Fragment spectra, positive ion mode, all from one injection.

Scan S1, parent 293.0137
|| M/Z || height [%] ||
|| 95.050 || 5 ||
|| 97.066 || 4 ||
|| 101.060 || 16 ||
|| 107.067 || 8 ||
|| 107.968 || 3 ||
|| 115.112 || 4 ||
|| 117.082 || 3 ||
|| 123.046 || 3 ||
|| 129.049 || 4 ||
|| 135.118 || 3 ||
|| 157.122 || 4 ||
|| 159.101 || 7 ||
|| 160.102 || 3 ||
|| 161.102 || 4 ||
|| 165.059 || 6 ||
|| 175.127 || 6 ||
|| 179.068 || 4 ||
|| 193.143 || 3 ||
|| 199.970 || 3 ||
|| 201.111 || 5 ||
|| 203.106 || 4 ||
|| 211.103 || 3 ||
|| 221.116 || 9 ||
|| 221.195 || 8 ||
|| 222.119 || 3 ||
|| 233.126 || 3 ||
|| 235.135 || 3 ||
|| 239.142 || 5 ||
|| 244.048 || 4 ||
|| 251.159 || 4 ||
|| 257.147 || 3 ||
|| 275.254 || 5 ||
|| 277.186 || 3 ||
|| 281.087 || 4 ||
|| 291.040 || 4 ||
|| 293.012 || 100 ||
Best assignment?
Ion formula C9H10N4NaO2S2+; adduct and structure open. Another ion of the same compound would help confirm this. Eluted at 2.6 min.

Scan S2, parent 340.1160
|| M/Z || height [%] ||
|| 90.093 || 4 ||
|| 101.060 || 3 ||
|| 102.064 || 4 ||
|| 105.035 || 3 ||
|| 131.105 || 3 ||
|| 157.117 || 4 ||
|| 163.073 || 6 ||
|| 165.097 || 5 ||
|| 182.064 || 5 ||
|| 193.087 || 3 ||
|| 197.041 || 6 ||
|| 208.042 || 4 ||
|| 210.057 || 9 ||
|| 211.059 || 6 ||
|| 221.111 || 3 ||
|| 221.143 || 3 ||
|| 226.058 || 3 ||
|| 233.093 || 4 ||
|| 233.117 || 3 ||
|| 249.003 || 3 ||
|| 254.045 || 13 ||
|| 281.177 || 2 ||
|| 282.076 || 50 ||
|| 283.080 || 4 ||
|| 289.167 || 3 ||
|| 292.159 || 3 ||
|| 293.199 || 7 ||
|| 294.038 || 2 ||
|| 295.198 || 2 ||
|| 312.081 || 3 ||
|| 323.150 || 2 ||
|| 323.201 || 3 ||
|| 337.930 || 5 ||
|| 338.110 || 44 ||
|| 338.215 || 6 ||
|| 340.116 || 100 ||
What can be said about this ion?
Best ion formula, uncertain: C19H18NO5+. This scan alone may not settle the call. Eluted at 2.9 min.

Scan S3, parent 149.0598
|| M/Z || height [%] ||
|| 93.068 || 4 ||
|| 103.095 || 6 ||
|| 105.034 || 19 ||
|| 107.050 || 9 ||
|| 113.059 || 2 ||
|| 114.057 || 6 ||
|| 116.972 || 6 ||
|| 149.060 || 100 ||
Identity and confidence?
[M+H]+ of C9H8O2; best candidate, uncertain: Cinnamic acid, O=C(O)C=Cc1ccccc1. Estimated probability 0.52. Eluted at 3.3 min.
Possible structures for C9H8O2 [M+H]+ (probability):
  Cinnamic acid, O=C(O)C=Cc1ccccc1 52%
  Vinyl benzoate, C=COC(=O)c1ccccc1 6%
  something else 42%
Annotated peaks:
  105.034 C7H5O+
  107.050 C7H7O+
  149.060 C9H9O2+ (precursor)

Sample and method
Mass spectrometer: maXis
Preparation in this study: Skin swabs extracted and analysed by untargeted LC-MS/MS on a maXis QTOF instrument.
Run type: pooled QC
Project: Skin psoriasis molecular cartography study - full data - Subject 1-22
